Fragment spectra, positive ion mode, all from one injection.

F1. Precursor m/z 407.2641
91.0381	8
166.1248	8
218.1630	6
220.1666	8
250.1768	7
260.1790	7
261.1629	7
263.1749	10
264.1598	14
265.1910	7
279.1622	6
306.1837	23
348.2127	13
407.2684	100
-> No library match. No confident formula. Small ions: 166.1248 C10H16NO+, 91.0381 C3H7O3+. RT 449 s.

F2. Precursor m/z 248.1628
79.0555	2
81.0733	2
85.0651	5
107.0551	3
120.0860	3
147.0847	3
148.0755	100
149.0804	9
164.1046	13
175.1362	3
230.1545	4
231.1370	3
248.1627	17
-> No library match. Candidate ion formulas, none certain: C15H22NO2+, score 0.83. If right, neutral C15H21NO2, [M+H]+. Under C15H22NO2+: assigned ions: 148.0755 C9H10NO+, 85.0651 C5H9O+. RT 312 s.

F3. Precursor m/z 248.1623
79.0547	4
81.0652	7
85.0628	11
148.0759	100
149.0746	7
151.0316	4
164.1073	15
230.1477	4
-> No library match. Candidate ion formulas, none certain: C15H22NO2+, score 0.71. If right, neutral C15H21NO2, [M+H]+. Under C15H22NO2+: main product ions: 164.1073 C10H14NO+, 148.0759 C9H10NO+. RT 313 s.

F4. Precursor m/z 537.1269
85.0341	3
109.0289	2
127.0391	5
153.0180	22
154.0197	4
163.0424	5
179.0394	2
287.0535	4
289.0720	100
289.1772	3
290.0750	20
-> Tentatively O=C(O)CC(=O)OCC1OC(Oc2cc(O)c3c(c2)OC(c2ccc(O)c(O)c2)CC3=O)C(O)C(O)C1O or a related isomer (C24H24O14, [M+H]+). Class: Flavonoids. RT 401 s.
Assigned peaks: m/z 289.0720 C15H13O6+; m/z 153.0180 C7H5O4+; m/z 127.0391 C6H7O3+
Possible structures for C24H24O14 [M+H]+ (probability): O=C(O)CC(=O)OCC1OC(Oc2cc(O)c3c(c2)OC(c2ccc(O)c(O)c2)CC3=O)C(O)C(O)C1O (0.38); O=C(O)CC(=O)OCC1OC(Oc2cc(O)cc3c2C(=O)CC(c2ccc(O)c(O)c2)O3)C(O)C(O)C1O (in silico) (0.06); other (0.56)

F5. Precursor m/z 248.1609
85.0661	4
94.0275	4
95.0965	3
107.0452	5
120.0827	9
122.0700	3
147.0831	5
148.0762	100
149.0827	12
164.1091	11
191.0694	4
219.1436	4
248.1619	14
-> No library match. Candidate ion formulas, none certain: C15H22NO2+, score 0.29. RT 312 s.

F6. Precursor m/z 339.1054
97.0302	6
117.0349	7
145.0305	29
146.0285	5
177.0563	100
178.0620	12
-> Ion formula probably C16H19O8+. Class: Cinnamic acids and derivatives. RT 459 s.
Assigned peaks: m/z 177.0563 C10H9O3+; m/z 145.0305 C9H5O2+; m/z 117.0349 C8H5O+; m/z 97.0302 C5H5O2+

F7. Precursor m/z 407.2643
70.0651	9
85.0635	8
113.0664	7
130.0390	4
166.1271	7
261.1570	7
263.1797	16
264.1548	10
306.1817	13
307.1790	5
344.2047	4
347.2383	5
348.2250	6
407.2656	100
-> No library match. No confident formula. Small ions: 70.0651 C4H8N+. RT 455 s.

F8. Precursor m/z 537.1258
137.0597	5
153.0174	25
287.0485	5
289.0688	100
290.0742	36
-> Tentatively O=C(O)CC(=O)OCC1OC(Oc2cc(O)c3c(c2)OC(c2ccc(O)c(O)c2)CC3=O)C(O)C(O)C1O or a related isomer (C24H24O14, [M+H]+). RT 392 s.
Assigned peaks: m/z 153.0174 C7H5O4+; m/z 137.0597 C8H9O2+
Possible structures for C24H24O14 [M+H]+ (probability): O=C(O)CC(=O)OCC1OC(Oc2cc(O)c3c(c2)OC(c2ccc(O)c(O)c2)CC3=O)C(O)C(O)C1O (0.52); other (0.48)

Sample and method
Organism or sample type: Myoporum bateae
Acquired on: micrOTOF-Q II
This injection: setting: southeastern temperate; phylogenetic clade: ag; material: leaf extract
Data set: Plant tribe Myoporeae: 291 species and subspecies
